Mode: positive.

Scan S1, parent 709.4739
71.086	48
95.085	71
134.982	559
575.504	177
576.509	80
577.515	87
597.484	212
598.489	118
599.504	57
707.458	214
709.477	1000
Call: Candidate ion formulas, none certain: C38H71NaO8P+ (score 0.34, explains 100%). Elutes at 21.9 min.

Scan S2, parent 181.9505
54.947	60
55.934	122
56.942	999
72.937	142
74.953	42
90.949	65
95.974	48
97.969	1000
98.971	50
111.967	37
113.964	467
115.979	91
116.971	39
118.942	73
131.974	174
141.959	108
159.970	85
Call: Likely inorganic or metal-containing ion. Estimated probability 0.80. Elutes at 25.7 min.

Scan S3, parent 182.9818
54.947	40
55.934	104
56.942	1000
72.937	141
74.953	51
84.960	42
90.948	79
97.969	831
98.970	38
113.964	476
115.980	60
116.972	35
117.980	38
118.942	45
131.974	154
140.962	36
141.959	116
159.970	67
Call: Likely inorganic or metal-containing ion. Estimated probability 0.80. Elutes at 25.5 min.

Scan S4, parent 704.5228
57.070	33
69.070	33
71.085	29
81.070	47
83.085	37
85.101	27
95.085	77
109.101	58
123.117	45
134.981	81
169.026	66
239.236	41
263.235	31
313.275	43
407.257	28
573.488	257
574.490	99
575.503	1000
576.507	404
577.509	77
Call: Best ion formula, uncertain: C38H75NO8P+. Likely class: Glycerophospholipids. Estimated probability 0.89. Elutes at 20.7 min.
Peak assignments: m/z 575.503 C37H67O4+ | m/z 573.488 C37H65O4+ | m/z 313.275 C19H37O3+ | m/z 239.236 C16H31O+ | m/z 169.026 C4H10O5P+ | m/z 123.117 C9H15+ | m/z 109.101 C8H13+ | m/z 95.085 C7H11+ | m/z 81.070 C6H9+
Chance of each structure for C38H71O8P [M+NH4]+: CCCCCC=CCC=CCCCCCCCC(=O)OC(COC(=O)CCCCCCCCCCCCCCC)COP(=O)(O)OC, p=29% | CCCCCC=CCC=CCCCCCCCCCC(=O)OC(COC(=O)CCCCCCCCCCCCC)COP(=O)(O)OC, p=9% | CCCCCC=CCC=CCCCCCCCCCCCC(=O)OC(COC(=O)CCCCCCCCCCC)COP(=O)(O)OC, p=7% | something else, p=55%

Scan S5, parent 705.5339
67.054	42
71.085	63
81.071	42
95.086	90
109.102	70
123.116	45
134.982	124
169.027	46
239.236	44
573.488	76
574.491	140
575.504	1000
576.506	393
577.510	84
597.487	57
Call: Candidate ion formulas, none certain: C42H73O8+ (score 0.52, explains 93%). The first would be C42H72O8 as [M+H]+. Under C42H73O8+: fragments: 597.487 C39H65O4+, 575.504 C37H67O4+, 573.488 C37H65O4+, 239.236 C16H31O+, 123.116 C9H15+, 109.102 C8H13+, 95.086 C7H11+, 81.071 C6H9+, 71.085 C5H11+, 67.054 C5H7+. Elutes at 20.3 min.

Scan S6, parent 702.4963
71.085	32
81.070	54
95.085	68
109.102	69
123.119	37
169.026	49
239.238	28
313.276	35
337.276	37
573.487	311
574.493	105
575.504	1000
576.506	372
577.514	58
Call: Candidate ion formulas, none certain: C41H68NO8+ (score 0.35, explains 95%); C39H69NNaO8+ (score 0.12, explains 100%). Elutes at 21.3 min.

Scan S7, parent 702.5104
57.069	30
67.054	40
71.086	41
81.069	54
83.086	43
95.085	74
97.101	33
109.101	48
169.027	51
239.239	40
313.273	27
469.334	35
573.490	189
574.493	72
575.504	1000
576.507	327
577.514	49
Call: Candidate ion formulas, none certain: C38H73NO8P+ (score 0.31, explains 100%). Elutes at 23.5 min.

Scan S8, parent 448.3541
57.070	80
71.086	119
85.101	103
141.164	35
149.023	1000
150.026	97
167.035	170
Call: No annotation. Elutes at 22.2 min.

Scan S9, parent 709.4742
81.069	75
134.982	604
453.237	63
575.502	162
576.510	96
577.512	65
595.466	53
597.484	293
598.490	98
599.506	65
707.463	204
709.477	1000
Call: [M+Na]+ of C38H71O8P; probably CCCCCC=CCC=CCCCCCCCC(=O)OC(COC(=O)CCCCCCCCCCCCCCC)COP(=O)(O)OC or a near isomer. Likely class: Glycerophospholipids. A better scan would help confirm this. Estimated probability 0.85. Elutes at 22.9 min.
Peak assignments: m/z 709.477 C38H71NaO8P+ precursor | m/z 599.506 C37H68NaO4+ | m/z 453.237 C22H39NaO6P+ | m/z 134.982 CH5NaO4P+
Chance of each structure for C38H71O8P [M+Na]+: CCCCCC=CCC=CCCCCCCCCCC(=O)OC(COC(=O)CCCCCCCCCCCCC)COP(=O)(O)OC, p=7% | CCCCCC=CCC=CCCCCCCCC(=O)OC(COC(=O)CCCCCCCCCCCCCCC)COP(=O)(O)OC, p=6% | CCCCC=CCC=CCCCCCCCC(=O)OC(COC(=O)CCCCCCCCCCCCCCCC)COP(=O)(O)OC, p=6% | CCCCCCC=CCC=CCCCCCCCC(=O)OC(COC(=O)CCCCCCCCCCCCCC)COP(=O)(O)OC, p=4% | CCCC=CCC=CCCCCCCCC(=O)OC(COC(=O)CCCCCCCCCCCCCCCCC)COP(=O)(O)OC, p=3% | something else, p=74%

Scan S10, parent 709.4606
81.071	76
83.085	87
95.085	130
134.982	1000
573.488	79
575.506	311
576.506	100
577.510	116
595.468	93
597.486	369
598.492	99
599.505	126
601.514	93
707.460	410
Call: Not annotated. Elutes at 20.9 min.

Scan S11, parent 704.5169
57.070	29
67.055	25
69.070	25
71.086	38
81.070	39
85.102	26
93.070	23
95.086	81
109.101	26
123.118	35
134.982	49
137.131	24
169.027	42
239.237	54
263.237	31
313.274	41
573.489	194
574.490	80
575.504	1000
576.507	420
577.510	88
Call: Best ion formula, uncertain: C38H75NO8P+. A better scan would help confirm this. Estimated probability 0.60. Elutes at 24.2 min.
Peak assignments: m/z 575.504 C37H67O4+ | m/z 573.489 C37H65O4+ | m/z 313.274 C19H37O3+ | m/z 239.237 C16H31O+ | m/z 95.086 C7H11+

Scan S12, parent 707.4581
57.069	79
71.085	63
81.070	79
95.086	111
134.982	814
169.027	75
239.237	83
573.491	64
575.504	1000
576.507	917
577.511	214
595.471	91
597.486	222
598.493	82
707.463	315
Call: No confident match or formula. Elutes at 21.9 min.

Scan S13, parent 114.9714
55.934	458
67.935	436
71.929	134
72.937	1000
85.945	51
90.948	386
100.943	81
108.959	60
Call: Likely inorganic or metal-containing ion. Estimated probability 0.80. Elutes at 25.0 min.

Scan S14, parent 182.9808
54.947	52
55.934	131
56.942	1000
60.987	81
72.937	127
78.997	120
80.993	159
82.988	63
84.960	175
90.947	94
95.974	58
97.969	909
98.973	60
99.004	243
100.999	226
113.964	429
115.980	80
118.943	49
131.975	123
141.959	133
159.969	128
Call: Likely inorganic or metal-containing ion. Estimated probability 0.80. Elutes at 28.3 min.

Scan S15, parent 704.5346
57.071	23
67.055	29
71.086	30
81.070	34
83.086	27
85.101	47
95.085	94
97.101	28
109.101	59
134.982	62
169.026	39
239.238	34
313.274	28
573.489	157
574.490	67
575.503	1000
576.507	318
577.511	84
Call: Best ion formula, uncertain: C38H75NO8P+. Likely class: Glycerophospholipids. Estimated probability 0.89. Elutes at 22.6 min.
Peak assignments: m/z 575.503 C37H67O4+ | m/z 573.489 C37H65O4+ | m/z 109.101 C8H13+ | m/z 95.085 C7H11+ | m/z 85.101 C6H13+

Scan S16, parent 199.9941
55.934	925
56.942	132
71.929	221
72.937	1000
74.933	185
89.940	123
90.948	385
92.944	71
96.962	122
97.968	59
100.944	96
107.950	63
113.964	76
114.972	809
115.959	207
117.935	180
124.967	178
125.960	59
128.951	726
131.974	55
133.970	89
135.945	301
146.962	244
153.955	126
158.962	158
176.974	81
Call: Likely inorganic or metal-containing ion. Estimated probability 0.80. Elutes at 24.9 min.

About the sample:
Acquired on: impact II
Study design: Comparison of full-scan, data-dependent and data-independent acquisition modes in untargeted LC-MS metabolomics. A standard mixture of 134 endogenous metabolites and a human urine sample were analysed at high and low amounts. These runs are reversed-phase positive mode DDA.
Method: reversed-phase, positive mode
Run type: standard
Dose: Low concentration
Material: standard mixture of 134 endogenous metabolites
Study: MetaboLights MTBLS1572 - GNPS Comparison of Full-Scan, Data-Dependent, and Data-Independent Acquisition Modes in Liquid Chromatography-Mass Spectrometry Based Untargeted Metabolomics.
